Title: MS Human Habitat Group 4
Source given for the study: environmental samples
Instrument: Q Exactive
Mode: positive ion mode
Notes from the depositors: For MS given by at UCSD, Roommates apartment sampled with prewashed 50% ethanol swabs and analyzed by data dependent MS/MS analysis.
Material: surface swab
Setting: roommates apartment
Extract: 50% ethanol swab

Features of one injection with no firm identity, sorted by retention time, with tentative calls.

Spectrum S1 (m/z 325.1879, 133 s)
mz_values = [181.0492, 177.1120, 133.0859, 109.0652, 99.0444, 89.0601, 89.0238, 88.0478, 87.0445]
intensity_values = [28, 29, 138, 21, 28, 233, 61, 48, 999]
Low-mass fragments fit 89.0601 C4H9O2+, 89.0238 C3H5O3+, 87.0445 C4H7O2+. Often a marker: 89.0601 (polyethylene glycol unit); isomers are possible.

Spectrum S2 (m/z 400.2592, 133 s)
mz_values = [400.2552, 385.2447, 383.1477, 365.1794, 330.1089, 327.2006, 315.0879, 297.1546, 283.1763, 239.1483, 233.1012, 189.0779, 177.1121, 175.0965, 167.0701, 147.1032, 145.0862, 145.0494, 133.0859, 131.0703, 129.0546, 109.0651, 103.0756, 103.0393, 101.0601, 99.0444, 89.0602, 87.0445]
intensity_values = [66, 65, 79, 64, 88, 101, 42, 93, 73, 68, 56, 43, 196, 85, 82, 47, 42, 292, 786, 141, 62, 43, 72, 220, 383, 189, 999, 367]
Low-mass fragments fit 103.0756 C5H11O2+, 103.0393 C4H7O3+, 101.0601 C5H9O2+, 99.0444 C5H7O2+, 89.0602 C4H9O2+, 87.0445 C4H7O2+. Often a marker: 89.0602 (polyethylene glycol unit); isomers are possible.

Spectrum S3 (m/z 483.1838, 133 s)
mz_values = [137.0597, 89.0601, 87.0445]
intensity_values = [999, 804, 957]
label = ["C8H9O2+", "C4H9O2+", "C4H7O2+"]
Ion C21H32NaO11+, likely [M+Na]+ of C21H32O11; structure open. This scan alone may not settle the call.

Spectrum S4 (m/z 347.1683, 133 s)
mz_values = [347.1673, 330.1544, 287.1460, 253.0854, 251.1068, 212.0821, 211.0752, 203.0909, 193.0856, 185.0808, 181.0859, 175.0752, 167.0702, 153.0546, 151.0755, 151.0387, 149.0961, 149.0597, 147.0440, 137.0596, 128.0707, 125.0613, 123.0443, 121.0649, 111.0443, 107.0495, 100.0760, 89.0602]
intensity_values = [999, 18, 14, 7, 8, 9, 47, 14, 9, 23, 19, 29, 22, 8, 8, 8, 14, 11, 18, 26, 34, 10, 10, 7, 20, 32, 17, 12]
Low-mass fragments fit 123.0443 C7H7O2+, 121.0649 C8H9O+, 111.0443 C6H7O2+, 107.0495 C7H7O+, 100.0760 C5H10NO+, 89.0602 C4H9O2+. Often a marker: 89.0602 (polyethylene glycol unit); isomers are possible.

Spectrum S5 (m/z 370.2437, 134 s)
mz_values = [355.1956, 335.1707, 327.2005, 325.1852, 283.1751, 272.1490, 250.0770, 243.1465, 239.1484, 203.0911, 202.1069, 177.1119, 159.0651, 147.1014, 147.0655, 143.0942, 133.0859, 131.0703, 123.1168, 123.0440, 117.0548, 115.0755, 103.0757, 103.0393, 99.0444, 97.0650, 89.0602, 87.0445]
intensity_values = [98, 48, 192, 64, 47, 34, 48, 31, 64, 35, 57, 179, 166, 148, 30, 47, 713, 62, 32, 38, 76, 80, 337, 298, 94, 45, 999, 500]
label = ["", "", "C14H31O8+ (C2H5N lost)", "C14H29O8+ (C2H7N lost)", "C12H27O7+ (C4H9NO lost)", "", "", "", "C10H23O6+", "", "C9H16NO4+", "C8H17O4+", "C7H11O4+", "C7H15O3+", "", "", "", "C6H11O3+", "", "", "C5H9O3+", "C6H11O2+", "C5H11O2+", "C4H7O3+", "C5H7O2+", "C6H9O+", "C4H9O2+", "C4H7O2+"]
Ion C16H36NO8+, likely [M+NH4]+ of C16H32O8; structure open.

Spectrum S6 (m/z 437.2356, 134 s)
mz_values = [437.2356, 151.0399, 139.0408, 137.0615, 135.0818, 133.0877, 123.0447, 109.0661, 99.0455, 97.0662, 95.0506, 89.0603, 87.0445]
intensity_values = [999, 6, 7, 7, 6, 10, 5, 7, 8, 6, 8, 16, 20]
Ion formula C18H38NaO10+; adduct and structure open. This ion alone may not settle the call.

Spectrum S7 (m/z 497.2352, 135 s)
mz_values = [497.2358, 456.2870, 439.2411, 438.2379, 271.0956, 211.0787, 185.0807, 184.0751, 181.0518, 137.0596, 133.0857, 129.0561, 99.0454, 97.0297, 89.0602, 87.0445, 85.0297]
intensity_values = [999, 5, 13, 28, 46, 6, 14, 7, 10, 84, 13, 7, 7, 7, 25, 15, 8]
Low-mass fragments fit 89.0602 C4H9O2+, 87.0445 C4H7O2+. Often a marker: 89.0602 (polyethylene glycol unit); isomers are possible.

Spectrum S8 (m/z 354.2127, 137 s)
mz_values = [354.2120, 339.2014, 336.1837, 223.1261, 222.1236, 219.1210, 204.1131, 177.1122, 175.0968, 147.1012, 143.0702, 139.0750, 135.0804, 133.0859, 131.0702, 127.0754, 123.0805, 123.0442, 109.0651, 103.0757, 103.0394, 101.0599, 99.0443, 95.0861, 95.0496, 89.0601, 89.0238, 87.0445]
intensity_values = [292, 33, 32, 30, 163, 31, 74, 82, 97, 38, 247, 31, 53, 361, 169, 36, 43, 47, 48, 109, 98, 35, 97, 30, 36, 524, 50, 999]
label = ["C15H32NO8+ precursor", "", "", "", "", "", "", "C8H17O4+", "C8H15O4+", "", "C7H11O3+", "", "C9H11O+", "", "C6H11O3+", "", "C8H11O+", "C7H7O2+", "C7H9O+", "C5H11O2+", "C4H7O3+", "", "C5H7O2+", "", "", "C4H9O2+", "C3H5O3+", "C4H7O2+"]
Ion formula probably C15H32NO8+. This ion alone may not settle the call.

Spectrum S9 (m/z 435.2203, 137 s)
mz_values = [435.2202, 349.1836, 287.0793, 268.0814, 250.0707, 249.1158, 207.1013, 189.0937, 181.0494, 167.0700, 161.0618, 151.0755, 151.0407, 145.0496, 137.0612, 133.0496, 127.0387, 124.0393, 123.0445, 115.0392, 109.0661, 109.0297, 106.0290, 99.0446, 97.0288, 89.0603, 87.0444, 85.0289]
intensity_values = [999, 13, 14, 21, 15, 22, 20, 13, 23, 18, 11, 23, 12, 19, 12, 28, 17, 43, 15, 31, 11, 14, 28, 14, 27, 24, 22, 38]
Low-mass fragments fit 123.0445 C7H7O2+, 115.0392 C5H7O3+, 99.0446 C5H7O2+, 97.0288 C5H5O2+, 89.0603 C4H9O2+, 87.0444 C4H7O2+, 85.0289 C4H5O2+. Often a marker: 89.0603 (polyethylene glycol unit); isomers are possible.

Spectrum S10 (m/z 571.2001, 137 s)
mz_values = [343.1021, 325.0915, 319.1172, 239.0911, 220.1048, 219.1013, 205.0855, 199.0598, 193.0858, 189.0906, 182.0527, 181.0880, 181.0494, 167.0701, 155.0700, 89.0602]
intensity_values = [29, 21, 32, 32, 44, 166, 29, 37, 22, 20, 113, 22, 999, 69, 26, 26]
label = ["", "", "", "", "", "C13H15O3+", "", "", "", "", "", "", "C9H9O4+", "C9H11O3+", "", ""]
Ion C26H35O14+, likely [M+H]+ of C26H34O14; structure open.

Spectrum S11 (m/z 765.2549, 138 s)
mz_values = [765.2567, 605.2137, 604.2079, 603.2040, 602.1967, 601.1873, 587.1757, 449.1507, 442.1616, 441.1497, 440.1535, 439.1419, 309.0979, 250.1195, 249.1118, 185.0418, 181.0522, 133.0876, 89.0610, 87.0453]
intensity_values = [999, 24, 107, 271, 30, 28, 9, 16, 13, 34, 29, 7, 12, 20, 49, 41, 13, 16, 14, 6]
label = ["C34H46NaO18+ precursor", "", "", "C28H36NaO13+", "C28H35NaO13+•", "C28H34NaO13+", "", "C15H29O15+", "", "", "C17H28O13+•", "", "C15H17O7+", "", "C14H17O4+", "C6H10NaO5+", "", "", "", ""]
[M+Na]+ of C34H46O18; probably Eleutheroside E, COc1cc(C2OCC3C(c4cc(OC)c(OC5OC(CO)C(O)C(O)C5O)c(OC)c4)OCC23)cc(OC)c1OC1OC(CO)C(O)C(O)C1O or a near isomer.
Chance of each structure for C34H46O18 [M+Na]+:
- Eleutheroside E, COc1cc(C2OCC3C(c4cc(OC)c(OC5OC(CO)C(O)C(O)C5O)c(OC)c4)OCC23)cc(OC)c1OC1OC(CO)C(O)C(O)C1O: 0.84
- none of these: 0.16

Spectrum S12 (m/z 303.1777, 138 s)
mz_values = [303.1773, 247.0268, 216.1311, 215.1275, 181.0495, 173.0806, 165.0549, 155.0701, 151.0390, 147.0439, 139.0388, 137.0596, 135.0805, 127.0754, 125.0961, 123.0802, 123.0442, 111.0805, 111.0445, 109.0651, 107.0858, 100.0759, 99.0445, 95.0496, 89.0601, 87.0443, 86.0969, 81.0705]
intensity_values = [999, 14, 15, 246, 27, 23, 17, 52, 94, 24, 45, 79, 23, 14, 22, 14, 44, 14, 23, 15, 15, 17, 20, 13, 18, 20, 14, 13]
label = ["C11H23N6O4+ precursor", "", "", "", "", "", "", "", "", "", "C7H7O3+", "", "", "C7H11O2+", "", "", "C7H7O2+", "C7H11O+", "C6H7O2+", "C7H9O+", "", "C5H10NO+", "C5H7O2+", "C6H7O+", "C4H9O2+", "C4H7O2+", "C5H12N+", "C6H9+"]
Ion formula probably C11H23N6O4+. This scan alone may not settle the call.

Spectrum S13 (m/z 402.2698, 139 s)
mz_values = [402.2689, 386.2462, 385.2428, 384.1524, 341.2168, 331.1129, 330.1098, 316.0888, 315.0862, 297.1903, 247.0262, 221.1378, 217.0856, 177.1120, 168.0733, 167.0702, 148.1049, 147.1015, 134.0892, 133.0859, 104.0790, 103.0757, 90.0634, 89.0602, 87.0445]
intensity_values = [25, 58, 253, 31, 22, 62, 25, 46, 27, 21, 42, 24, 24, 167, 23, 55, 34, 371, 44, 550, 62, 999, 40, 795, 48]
label = ["C17H40NO9+ precursor", "", "C17H37O9+ (NH3 lost)", "", "", "", "", "", "", "", "", "", "", "C8H17O4+", "", "C9H11O3+", "", "C7H15O3+ from *CCOCCOCCOC", "", "", "", "C5H11O2+ from *CCOCCOC", "", "C4H9O2+", "C4H7O2+"]
Likely COCCOCCOCCOCCOCCOCCOCCOCCO (C17H36O9, [M+NH4]+).
Chance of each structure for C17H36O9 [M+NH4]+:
- COCCOCCOCCOCCOCCOCCOCCOCCO: 0.77
- none of these: 0.23

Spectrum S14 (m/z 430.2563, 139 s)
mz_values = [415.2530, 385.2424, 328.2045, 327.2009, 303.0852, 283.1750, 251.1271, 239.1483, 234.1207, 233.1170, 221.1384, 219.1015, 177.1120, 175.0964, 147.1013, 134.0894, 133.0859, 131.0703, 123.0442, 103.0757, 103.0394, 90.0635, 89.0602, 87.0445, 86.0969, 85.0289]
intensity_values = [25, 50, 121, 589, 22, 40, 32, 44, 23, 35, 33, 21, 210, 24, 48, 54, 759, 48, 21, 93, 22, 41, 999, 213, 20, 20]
Low-mass fragments fit 103.0757 C5H11O2+, 89.0602 C4H9O2+, 87.0445 C4H7O2+. Often a marker: 89.0602 (polyethylene glycol unit); isomers are possible. Candidate ion formulas, none certain: C18H41NO8P+ (83% of fragment height).

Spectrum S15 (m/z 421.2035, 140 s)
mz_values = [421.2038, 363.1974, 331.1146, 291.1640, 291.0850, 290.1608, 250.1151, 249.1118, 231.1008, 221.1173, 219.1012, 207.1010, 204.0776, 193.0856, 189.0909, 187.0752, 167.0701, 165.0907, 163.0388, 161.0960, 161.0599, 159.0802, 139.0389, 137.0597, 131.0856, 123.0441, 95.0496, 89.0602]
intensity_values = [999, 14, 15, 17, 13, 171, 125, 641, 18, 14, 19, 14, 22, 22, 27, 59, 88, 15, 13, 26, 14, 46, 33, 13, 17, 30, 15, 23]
label = ["C17H34NaO10+ precursor", "", "", "", "", "", "", "C14H17O4+", "", "", "", "", "", "", "C12H13O2+", "C12H11O2+", "C9H11O3+", "", "", "C11H13O+", "", "C11H11O+", "C7H7O3+", "", "", "C7H7O2+", "", ""]
Ion C17H34NaO10+, likely [M+Na]+ of C17H34O10; structure open. This ion alone may not settle the call.

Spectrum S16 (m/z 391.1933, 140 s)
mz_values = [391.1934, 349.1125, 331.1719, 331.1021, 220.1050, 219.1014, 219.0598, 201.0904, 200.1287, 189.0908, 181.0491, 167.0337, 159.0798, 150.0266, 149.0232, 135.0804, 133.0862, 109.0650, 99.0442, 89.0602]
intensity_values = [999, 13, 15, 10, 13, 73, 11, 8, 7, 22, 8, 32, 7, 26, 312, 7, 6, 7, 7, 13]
label = ["C16H32NaO9+ precursor", "", "C14H28NaO7+ (C2H4O2 lost)", "", "", "C13H15O3+", "", "", "", "C12H13O2+", "", "C8H7O4+", "", "", "C8H5O3+", "", "", "", "", "C4H9O2+"]
Ion C16H32NaO9+, likely [M+Na]+ of C16H32O9; structure open. This ion alone may not settle the call.

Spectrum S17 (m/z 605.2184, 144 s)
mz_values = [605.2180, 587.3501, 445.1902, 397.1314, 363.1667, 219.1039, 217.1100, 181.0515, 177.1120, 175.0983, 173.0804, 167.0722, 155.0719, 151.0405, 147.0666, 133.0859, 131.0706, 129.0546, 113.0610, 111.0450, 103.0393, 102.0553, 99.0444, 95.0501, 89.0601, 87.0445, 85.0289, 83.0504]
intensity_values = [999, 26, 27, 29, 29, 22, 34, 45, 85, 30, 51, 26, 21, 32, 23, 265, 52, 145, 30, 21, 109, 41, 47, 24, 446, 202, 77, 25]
label = ["C28H38NaO13+ precursor", "", "C17H33O13+", "C13H26NaO12+", "C16H27O9+", "", "", "", "C8H17O4+", "", "C8H13O4+", "", "", "", "", "", "C6H11O3+", "C6H9O3+", "", "C6H7O2+", "C4H7O3+", "", "C5H7O2+", "C6H7O+", "C4H9O2+", "C4H7O2+", "C4H5O2+", ""]
[M+Na]+ of C28H38O13; a weak lead is Lyoniresinol 9'-glucoside, COc1cc(C2c3c(cc(OC)c(O)c3OC)CC(CO)C2COC2OC(CO)C(O)C(O)C2O)cc(OC)c1O or something close to it. This scan alone may not settle the call.
Chance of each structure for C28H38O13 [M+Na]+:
- Lyoniresinol 9'-glucoside, COc1cc(C2c3c(cc(OC)c(O)c3OC)CC(CO)C2COC2OC(CO)C(O)C(O)C2O)cc(OC)c1O: 0.62
- Lyoniresinol 9-glucoside, COc1cc(C2c3c(cc(OC)c(O)c3OC)CC(COC3OC(CO)C(O)C(O)C3O)C2CO)cc(OC)c1O: 0.06
- none of these: 0.32

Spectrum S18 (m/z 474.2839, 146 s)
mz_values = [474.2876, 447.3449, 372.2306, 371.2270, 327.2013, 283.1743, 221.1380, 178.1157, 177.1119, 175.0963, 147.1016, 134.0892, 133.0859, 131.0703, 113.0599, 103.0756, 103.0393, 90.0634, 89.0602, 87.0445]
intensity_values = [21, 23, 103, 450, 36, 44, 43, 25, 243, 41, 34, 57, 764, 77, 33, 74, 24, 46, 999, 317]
Low-mass fragments fit 103.0756 C5H11O2+, 89.0602 C4H9O2+, 87.0445 C4H7O2+. Often a marker: 89.0602 (polyethylene glycol unit); isomers are possible.

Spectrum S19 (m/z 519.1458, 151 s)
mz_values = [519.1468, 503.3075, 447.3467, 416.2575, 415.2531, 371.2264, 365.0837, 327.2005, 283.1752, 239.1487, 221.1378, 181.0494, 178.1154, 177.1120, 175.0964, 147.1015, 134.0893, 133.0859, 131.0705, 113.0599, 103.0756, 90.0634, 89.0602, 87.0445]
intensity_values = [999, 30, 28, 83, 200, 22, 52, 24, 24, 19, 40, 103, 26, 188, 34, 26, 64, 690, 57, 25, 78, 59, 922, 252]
label = ["C23H28NaO12+ precursor", "", "", "", "", "", "C15H18NaO9+", "", "", "", "C10H21O5+", "C9H9O4+", "", "C8H17O4+", "", "", "", "", "C6H11O3+", "", "C5H11O2+", "", "C4H9O2+", "C4H7O2+"]
[M+Na]+ of C23H28O12; a weak lead is COc1cc(C(=O)OCC2OC(Oc3ccc(CCO)cc3O)C(O)C(O)C2O)cc(OC)c1O or something close to it. Likely class: Tannins.
Chance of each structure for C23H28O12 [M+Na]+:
- COc1cc(CO)ccc1OC1OC(COC(=O)c2cc(OC)c(O)c(OC)c2)C(O)C(O)C1O: 0.18
- COc1cc(C(=O)OCC2OC(Oc3ccc(CCO)cc3O)C(O)C(O)C2O)cc(OC)c1O: 0.11
- COc1cc(C(=O)OCC2OC(Oc3cc(CCO)ccc3O)C(O)C(O)C2O)cc(OC)c1O: 0.04
- COc1cc(C(=O)OCC2OC(OCCc3ccc(O)c(O)c3)C(O)C(O)C2O)cc(OC)c1O: 0.04
- none of these: 0.63
